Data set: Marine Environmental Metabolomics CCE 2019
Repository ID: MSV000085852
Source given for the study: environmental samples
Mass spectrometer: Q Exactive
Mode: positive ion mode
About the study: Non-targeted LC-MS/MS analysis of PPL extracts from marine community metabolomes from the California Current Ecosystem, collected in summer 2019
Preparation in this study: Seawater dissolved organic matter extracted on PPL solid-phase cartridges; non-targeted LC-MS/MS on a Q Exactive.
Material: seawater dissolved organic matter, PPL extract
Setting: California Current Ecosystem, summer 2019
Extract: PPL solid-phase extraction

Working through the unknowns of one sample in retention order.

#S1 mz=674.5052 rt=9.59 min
large (over 20%) | 117.0913 [C6H13O2+] / 175.1331 [C9H19O3+] / 115.0758 [C6H11O2+]
small (up to 20%) | 233.1754 [C12H25O4+] / 95.0496 [C6H7O+] / 97.0650 [C6H9O+] / 101.0964 [C6H13O+] / 184.0735 / 83.0495 [C5H7O+] / 107.0859 [C8H11+]
Annotation: [M+NH4]+ of C33H68O12; best candidate, uncertain: PPG (11), CC(O)COC(C)COC(C)COC(C)COC(C)COC(C)COC(C)COC(C)COC(C)COC(C)COC(C)CO.
Candidates for C33H68O12 [M+NH4]+, with the chance of each: PPG (11), CC(O)COC(C)COC(C)COC(C)COC(C)COC(C)COC(C)COC(C)COC(C)COC(C)COC(C)CO: 69%; none of these: 31%

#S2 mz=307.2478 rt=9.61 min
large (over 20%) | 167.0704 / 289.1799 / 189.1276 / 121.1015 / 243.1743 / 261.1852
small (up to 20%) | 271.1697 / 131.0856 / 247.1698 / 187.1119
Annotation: Best ion formula, uncertain: C16H35O5+. This ion alone may not settle the call.

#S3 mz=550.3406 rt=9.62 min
large (over 20%) | 435.3470 / 137.1326 [C10H17+] / 155.1432 [C10H19O+] / 417.3366 / 81.0706 [C6H9+] / 95.0860 [C7H11+] / 267.2320 [C17H31O2+]
small (up to 20%) | 123.1170 [C9H15+] / 183.1381 [C11H19O2+] / 109.1017 [C8H13+]
Annotation: Ion C27H52NO8S+, likely [M+NH4]+ of C27H48O8S; structure open.

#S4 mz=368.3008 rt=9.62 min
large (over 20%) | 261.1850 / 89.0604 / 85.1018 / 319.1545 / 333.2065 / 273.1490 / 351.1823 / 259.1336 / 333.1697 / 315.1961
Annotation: Ion formula C18H42NO6+; adduct and structure open. A better scan would help confirm this. Much of the strong signal is not assigned to this ion.

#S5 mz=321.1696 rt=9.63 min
large (over 20%) | 321.1698 [C18H25O5+ (precursor)] / 303.1958 / 133.1011 [C10H13+] / 303.1595 [C18H23O4+] / 119.0858 [C9H11+] / 145.1012 [C11H13+] / 123.0808 [C8H11O+] / 121.1014 [C9H13+] / 135.0806 [C9H11O+] / 243.1372
Annotation: Ion formula C18H25O5+; adduct and structure open.

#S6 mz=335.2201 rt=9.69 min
large (over 20%) | 335.2209 [C18H32NaO4+ (precursor)] / 317.2113 / 185.1540 [C11H21O2+] / 83.0497 [C5H7O+] / 145.1013 [C11H13+] / 257.1541 / 119.0858 [C9H11+] / 159.1169 [C12H15+] / 171.1170 [C13H15+] / 121.1015 [C9H13+]
Annotation: Ion C18H32NaO4+, likely [M+Na]+ of C18H32O4; structure open. A better scan would help confirm this.

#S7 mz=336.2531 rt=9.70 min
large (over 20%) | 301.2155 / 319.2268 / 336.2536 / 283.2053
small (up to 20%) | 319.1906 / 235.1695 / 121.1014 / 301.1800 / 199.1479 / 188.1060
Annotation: Ion C20H34NO3+, likely [M+NH4]+ of C20H30O3; structure open.

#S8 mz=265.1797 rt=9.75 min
large (over 20%) | 265.1798 [C16H25O3+ (precursor)]
small (up to 20%) | 205.1222 [C13H17O2+] / 191.1066 [C12H15O2+] / 209.1170 [C12H17O3+] / 219.1739 / 163.1119 [C11H15O+] / 107.0860 [C8H11+] / 145.1013 [C11H13+] / 159.1167 [C12H15+] / 105.0702 [C8H9+]
Annotation: Ion C16H25O3+, likely [M+H]+ of C16H24O3; structure open.
